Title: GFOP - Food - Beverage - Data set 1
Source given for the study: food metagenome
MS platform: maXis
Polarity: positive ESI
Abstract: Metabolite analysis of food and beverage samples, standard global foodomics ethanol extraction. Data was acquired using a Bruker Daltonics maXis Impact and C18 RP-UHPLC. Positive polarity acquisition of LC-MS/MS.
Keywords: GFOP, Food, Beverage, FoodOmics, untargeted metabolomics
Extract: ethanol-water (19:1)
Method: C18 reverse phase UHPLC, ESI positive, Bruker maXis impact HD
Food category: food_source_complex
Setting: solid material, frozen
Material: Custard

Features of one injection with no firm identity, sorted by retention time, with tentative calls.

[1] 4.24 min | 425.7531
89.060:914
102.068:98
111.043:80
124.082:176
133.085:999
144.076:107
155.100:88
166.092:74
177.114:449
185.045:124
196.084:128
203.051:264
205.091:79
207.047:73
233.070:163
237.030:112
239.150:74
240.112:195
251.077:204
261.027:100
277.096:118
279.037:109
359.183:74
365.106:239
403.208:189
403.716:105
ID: Fragments with one fitting formula: 144.076 C5H10N3O2+, 89.060 C4H9O2+. Possible markers: 89.060 (polyethylene glycol unit). No confident formula. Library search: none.

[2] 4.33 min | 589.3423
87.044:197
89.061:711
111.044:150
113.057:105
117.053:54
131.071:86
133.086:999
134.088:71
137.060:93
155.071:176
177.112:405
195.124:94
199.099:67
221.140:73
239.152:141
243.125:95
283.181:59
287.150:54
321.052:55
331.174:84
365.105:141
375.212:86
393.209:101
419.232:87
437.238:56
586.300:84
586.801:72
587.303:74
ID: Fragments with one fitting formula: 89.061 C4H9O2+, 87.044 C4H7O2+. Possible markers: 89.061 (polyethylene glycol unit). No confident formula. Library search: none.

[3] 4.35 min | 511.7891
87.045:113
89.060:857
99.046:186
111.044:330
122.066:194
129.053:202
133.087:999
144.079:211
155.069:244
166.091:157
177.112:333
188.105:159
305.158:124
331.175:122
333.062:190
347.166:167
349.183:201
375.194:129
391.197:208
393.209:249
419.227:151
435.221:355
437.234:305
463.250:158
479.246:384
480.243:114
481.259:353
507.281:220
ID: Fragments with one fitting formula: 89.060 C4H9O2+, 87.045 C4H7O2+. Possible markers: 89.060 (polyethylene glycol unit). No confident formula. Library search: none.

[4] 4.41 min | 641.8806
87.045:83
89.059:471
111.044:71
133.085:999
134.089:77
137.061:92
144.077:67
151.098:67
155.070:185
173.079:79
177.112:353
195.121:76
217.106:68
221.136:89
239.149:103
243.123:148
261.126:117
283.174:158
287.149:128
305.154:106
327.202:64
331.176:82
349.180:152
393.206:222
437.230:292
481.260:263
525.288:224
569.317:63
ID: Fragments with one fitting formula: 89.059 C4H9O2+, 87.045 C4H7O2+. Possible markers: 89.059 (polyethylene glycol unit). No confident formula. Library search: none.

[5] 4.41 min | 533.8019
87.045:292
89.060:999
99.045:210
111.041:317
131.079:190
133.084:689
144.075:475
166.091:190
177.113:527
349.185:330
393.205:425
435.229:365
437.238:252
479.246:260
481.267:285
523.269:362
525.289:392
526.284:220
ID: Fragments with one fitting formula: 99.045 C5H7O2+, 89.060 C4H9O2+, 87.045 C4H7O2+. Possible markers: 89.060 (polyethylene glycol unit). No confident formula. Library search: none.

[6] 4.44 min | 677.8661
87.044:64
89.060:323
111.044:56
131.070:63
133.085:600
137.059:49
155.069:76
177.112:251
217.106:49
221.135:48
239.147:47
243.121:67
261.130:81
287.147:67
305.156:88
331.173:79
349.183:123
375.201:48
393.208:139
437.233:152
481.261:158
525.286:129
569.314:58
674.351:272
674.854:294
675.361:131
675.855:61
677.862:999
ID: Fragments with one fitting formula: 89.060 C4H9O2+, 87.044 C4H7O2+. Possible markers: 89.060 (polyethylene glycol unit). No confident formula. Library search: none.

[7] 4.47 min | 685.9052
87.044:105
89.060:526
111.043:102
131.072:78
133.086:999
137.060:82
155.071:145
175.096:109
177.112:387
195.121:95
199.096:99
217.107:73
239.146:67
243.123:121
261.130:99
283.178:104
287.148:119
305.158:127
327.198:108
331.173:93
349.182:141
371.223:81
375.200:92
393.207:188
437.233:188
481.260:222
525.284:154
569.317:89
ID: Fragments with one fitting formula: 89.060 C4H9O2+, 87.044 C4H7O2+. Possible markers: 89.060 (polyethylene glycol unit). No confident formula. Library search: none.

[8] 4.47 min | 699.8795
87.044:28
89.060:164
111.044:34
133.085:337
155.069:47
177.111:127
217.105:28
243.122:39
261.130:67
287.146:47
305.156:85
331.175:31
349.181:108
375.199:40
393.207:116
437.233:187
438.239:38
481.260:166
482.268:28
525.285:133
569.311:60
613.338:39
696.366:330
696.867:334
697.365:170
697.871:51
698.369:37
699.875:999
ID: Fragments with one fitting formula: 89.060 C4H9O2+, 87.044 C4H7O2+. Possible markers: 89.060 (polyethylene glycol unit). No confident formula. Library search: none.

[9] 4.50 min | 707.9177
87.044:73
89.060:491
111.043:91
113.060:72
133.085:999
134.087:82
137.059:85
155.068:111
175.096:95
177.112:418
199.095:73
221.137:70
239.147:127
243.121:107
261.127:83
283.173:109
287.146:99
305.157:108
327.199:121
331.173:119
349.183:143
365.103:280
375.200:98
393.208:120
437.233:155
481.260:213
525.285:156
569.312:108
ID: Fragments with one fitting formula: 89.060 C4H9O2+, 87.044 C4H7O2+. Possible markers: 89.060 (polyethylene glycol unit). No confident formula. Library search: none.

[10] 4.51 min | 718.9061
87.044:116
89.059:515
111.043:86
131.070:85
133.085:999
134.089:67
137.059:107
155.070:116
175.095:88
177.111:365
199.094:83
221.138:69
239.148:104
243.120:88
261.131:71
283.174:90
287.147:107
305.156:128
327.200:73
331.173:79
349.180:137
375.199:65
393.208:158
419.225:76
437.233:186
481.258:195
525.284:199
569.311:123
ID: Fragments with one fitting formula: 89.059 C4H9O2+, 87.044 C4H7O2+. Possible markers: 89.059 (polyethylene glycol unit). No confident formula. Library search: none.

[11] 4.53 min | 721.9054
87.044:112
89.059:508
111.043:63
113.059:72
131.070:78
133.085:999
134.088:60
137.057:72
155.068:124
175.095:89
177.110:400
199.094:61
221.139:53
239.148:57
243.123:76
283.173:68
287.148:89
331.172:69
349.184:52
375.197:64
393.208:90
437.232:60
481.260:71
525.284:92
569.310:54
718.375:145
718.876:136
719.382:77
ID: Fragments with one fitting formula: 89.059 C4H9O2+, 87.044 C4H7O2+. Possible markers: 89.059 (polyethylene glycol unit). No confident formula. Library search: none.

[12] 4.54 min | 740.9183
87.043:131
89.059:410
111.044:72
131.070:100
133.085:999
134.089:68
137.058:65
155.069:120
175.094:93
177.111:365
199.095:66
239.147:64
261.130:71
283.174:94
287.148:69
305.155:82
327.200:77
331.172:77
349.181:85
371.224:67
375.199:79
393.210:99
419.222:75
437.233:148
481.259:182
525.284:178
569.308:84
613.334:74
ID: Fragments with one fitting formula: 89.059 C4H9O2+, 87.043 C4H7O2+. Possible markers: 89.059 (polyethylene glycol unit). No confident formula. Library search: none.

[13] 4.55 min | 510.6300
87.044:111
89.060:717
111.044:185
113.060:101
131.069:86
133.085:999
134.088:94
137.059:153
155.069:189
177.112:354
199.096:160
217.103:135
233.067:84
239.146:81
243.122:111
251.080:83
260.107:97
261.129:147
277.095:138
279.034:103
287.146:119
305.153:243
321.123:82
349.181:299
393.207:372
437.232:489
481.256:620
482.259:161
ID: Fragments with one fitting formula: 89.060 C4H9O2+, 87.044 C4H7O2+. Possible markers: 89.060 (polyethylene glycol unit). No confident formula. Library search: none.

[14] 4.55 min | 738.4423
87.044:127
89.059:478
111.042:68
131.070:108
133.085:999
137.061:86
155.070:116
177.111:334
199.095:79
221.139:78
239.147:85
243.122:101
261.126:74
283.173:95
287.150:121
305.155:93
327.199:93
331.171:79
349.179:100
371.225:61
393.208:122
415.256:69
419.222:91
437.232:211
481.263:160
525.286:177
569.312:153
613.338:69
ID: Fragments with one fitting formula: 89.059 C4H9O2+, 87.044 C4H7O2+. Possible markers: 89.059 (polyethylene glycol unit). No confident formula. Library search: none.

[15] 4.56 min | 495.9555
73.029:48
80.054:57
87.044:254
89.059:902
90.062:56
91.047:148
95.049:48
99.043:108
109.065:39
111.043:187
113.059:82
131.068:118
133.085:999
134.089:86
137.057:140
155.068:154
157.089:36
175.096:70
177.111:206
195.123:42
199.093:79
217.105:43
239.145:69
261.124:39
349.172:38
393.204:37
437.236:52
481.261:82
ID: Fragments with one fitting formula: 89.059 C4H9O2+, 87.044 C4H7O2+. Possible markers: 89.059 (polyethylene glycol unit). No confident formula. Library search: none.

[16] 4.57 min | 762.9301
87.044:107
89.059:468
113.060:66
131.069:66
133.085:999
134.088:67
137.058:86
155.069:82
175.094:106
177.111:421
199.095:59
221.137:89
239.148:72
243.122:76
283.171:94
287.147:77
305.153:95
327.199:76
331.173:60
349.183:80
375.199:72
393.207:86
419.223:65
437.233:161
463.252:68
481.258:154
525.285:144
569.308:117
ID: Fragments with one fitting formula: 89.059 C4H9O2+, 87.044 C4H7O2+. Possible markers: 89.059 (polyethylene glycol unit). No confident formula. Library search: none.

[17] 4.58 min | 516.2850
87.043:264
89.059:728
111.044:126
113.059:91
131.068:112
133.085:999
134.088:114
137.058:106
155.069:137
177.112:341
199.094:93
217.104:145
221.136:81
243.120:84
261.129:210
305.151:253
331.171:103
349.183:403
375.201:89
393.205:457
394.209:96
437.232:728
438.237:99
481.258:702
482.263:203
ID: Fragments with one fitting formula: 89.059 C4H9O2+, 87.043 C4H7O2+. Possible markers: 89.059 (polyethylene glycol unit). No confident formula. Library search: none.

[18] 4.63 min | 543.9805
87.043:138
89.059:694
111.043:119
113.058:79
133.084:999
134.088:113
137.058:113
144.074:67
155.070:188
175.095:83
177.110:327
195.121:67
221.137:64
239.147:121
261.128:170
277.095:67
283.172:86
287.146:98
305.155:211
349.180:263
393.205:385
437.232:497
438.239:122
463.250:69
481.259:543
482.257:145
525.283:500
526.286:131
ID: Fragments with one fitting formula: 89.059 C4H9O2+, 87.043 C4H7O2+. Possible markers: 89.059 (polyethylene glycol unit). No confident formula. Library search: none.

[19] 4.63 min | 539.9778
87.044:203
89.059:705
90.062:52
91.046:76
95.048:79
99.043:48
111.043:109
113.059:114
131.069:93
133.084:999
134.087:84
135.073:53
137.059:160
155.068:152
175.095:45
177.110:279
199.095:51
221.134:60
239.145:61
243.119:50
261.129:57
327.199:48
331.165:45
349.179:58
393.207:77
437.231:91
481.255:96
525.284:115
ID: Fragments with one fitting formula: 89.059 C4H9O2+, 87.044 C4H7O2+. Possible markers: 89.059 (polyethylene glycol unit). No confident formula. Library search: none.
